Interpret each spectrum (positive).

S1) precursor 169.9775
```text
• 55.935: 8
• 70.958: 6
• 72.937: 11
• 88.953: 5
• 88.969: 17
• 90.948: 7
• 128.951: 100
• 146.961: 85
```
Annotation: Reads as inorganic or metal-containing ion. (p = 0.80). RT 298 s.

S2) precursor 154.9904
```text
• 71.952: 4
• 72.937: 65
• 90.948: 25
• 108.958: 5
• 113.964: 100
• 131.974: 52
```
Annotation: Reads as inorganic or metal-containing ion. (p = 0.80). RT 299 s.

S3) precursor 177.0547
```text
• 102.055: 14
• 119.049: 10 "C8H7O+"
• 149.023: 100 "C8H5O3+"
• 153.937: 5
```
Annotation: Likely Monoethyl phthalate, CCOC(=O)c1ccccc1C(=O)O (C10H10O4, [M+H-H2O]+). (p = 0.74). RT 299 s.
Chance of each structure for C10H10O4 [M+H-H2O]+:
Monoethyl phthalate, CCOC(=O)c1ccccc1C(=O)O, p=0.74
none of these, p=0.26

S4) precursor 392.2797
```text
• 50.912: 5
• 81.893: 6
• 176.905: 8
• 187.162: 6
• 271.308: 6
• 284.718: 8
• 360.253: 50 "C22H34NO3+"
• 392.280: 100 "C23H38NO4+ (precursor)"
```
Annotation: Tentative composition C23H38NO4+. (p = 0.85). RT 300 s.
Chance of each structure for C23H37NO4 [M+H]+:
CCN1CC2(C)CCC(OC)C34C5CC6C(OC)CC(O)(C(CC23)C14)C5C6O, p=0.42
COC(C)(OC)C1CCC2C3CC=C4CC(N)(O)CCC4(C)C3C(=O)CC21C, p=0.03
none of these, p=0.55

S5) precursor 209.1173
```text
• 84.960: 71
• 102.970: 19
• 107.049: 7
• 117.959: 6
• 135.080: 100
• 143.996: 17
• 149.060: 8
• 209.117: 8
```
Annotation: The ion is C12H17O3+. A better scan would help confirm this. RT 304 s.

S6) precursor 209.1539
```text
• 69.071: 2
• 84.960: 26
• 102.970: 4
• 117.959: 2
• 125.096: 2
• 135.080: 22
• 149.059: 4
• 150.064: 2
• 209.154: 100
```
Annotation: Ion C13H21O2+, likely [M+H]+ of C13H20O2; structure open. RT 305 s.

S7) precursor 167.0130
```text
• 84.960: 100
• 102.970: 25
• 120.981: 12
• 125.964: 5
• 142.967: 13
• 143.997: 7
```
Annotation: Reads as inorganic or metal-containing ion. (p = 0.80). RT 305 s.

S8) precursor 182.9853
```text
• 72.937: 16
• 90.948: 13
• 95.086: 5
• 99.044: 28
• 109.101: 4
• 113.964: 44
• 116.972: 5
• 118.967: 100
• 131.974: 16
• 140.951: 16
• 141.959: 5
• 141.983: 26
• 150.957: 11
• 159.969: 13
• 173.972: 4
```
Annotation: Reads as inorganic or metal-containing ion. (p = 0.80). RT 305 s.

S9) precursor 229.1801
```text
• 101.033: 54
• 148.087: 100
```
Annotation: The ion is C13H25O3+. A better scan would help confirm this. RT 307 s.

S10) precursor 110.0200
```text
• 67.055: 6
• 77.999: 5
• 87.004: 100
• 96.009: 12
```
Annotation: Probably not a sample metabolite as such: magnesium adduct ion, MgC2H4N3O+. A better scan would help confirm this. (p = 0.90). RT 308 s.

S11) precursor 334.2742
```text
• 51.061: 2
• 58.999: 2
• 96.970: 2
• 97.923: 2
• 251.851: 2
• 288.232: 3 "C19H30NO+"
• 288.267: 3
• 316.264: 39 "C21H34NO+"
• 331.092: 2
• 334.274: 100 "C21H36NO2+ (precursor)"
```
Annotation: The ion is C21H36NO2+. A better scan would help confirm this. (p = 0.97). RT 309 s.
Chance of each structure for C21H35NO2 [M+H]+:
Preubetain H, CC(O)CCCCCCCC1CC(O)C(Cc2ccccc2)N1C, p=0.06
CC(O)C1CCC2C3CCC4N(C)C(=O)CCC4(C)C3CCC12C, p=0.04
Preubetain I, CCC(O)CCCCCCC1CC(O)C(Cc2ccccc2)N1C, p=0.03
none of these, p=0.87

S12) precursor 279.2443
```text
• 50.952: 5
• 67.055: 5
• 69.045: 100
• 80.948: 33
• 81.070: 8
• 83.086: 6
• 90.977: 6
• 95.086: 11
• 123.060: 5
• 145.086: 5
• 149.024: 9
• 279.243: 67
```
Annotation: Small ions: 95.086 C7H11+, 83.086 C6H11+, 81.070 C6H9+, 69.045 C3H5N2+. RT 310 s.

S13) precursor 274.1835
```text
• 55.018: 6 "C3H3O+"
• 55.055: 18 "C4H7+"
• 57.070: 6 "C4H9+"
• 58.995: 17 "C2H3S+"
• 67.054: 25 "C5H7+"
• 69.070: 31 "C5H9+"
• 70.065: 5 "C4H8N+"
• 71.086: 6 "C5H11+"
• 76.022: 27 "C2H6NS+"
• 81.070: 32 "C6H9+"
• 83.086: 28 "C6H11+"
• 86.990: 11 "C3H3OS+"
• 87.026: 45 "C4H7S+"
• 88.022: 7 "C3H6NS+"
• 88.076: 7 "C4H10NO+"
• 93.070: 5 "C7H9+"
• 95.085: 62 "C7H11+"
• 97.101: 18 "C7H13+"
• 101.042: 9 "C5H9S+"
• 102.037: 6 "C4H8NS+"
• 105.001: 6 "C3H5O2S+"
• 109.101: 24 "C8H13+"
• 116.053: 9 "C5H10NS+"
• 170.190: 94 "C11H24N+"
• 185.136: 4 "C11H21S+"
• 188.894: 4
• 198.901: 5
• 225.213: 5
• 228.178: 38 "C13H26NS+"
• 257.157: 94 "C14H25O2S+"
• 274.183: 100 "C14H28NO2S+ (precursor)"
```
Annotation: Tentatively 2-decyl-1,3-thiazolidine-4-carboxylic acid, CCCCCCCCCCC1NC(C(=O)O)CS1 or a related isomer (C14H27NO2S, [M+H]+). (p = 0.60). RT 310 s.
Chance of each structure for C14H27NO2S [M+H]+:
2-decyl-1,3-thiazolidine-4-carboxylic acid, CCCCCCCCCCC1NC(C(=O)O)CS1, p=0.60
none of these, p=0.40

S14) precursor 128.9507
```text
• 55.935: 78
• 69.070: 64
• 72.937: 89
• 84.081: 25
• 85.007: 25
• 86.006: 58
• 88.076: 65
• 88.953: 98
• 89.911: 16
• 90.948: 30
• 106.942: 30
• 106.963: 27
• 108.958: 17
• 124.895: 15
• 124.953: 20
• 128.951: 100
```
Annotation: Probably not a sample metabolite as such: iron adduct ion, FeC2H3NO2+. (p = 0.97). RT 311 s.

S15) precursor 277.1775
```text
• 79.055: 9 "C6H7+"
• 81.070: 8 "C6H9+"
• 91.054: 7 "C7H7+"
• 93.070: 13 "C7H9+"
• 121.101: 14 "C9H13+"
• 135.117: 10 "C10H15+"
• 161.131: 7
• 277.177: 100 "C15H26NaO3+ (precursor)"
```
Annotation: Tentative composition C15H26NaO3+. (p = 0.67). RT 313 s.

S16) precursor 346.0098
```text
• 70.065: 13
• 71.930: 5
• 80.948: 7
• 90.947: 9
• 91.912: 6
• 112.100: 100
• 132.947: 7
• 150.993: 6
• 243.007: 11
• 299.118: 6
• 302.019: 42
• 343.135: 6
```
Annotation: Neutral losses: CO2 to 302.019. Small ions: 70.065 C4H8N+. RT 313 s.

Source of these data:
Organism: Homo sapiens
Acquired on: Q Exactive
Method: C18 positive mode Q Exactive
Clinical group: sleep deprivation
Sampling clock time: 5:20
Extract: methanol-water (4:1)
Material: blood plasma
Time: Visit2
Study: ONR Primary - Human-Plasma
